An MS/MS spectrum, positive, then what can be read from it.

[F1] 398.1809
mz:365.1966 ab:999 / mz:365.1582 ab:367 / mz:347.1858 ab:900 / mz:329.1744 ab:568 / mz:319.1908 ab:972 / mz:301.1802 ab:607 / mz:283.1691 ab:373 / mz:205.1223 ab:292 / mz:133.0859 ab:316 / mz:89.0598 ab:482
Reads as calcium adduct ion (CaC14H31N4O5Na+). Estimated probability 0.70. Elutes at 363 s.

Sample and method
Source given for the study: environmental samples
Acquired on: Q Exactive
Study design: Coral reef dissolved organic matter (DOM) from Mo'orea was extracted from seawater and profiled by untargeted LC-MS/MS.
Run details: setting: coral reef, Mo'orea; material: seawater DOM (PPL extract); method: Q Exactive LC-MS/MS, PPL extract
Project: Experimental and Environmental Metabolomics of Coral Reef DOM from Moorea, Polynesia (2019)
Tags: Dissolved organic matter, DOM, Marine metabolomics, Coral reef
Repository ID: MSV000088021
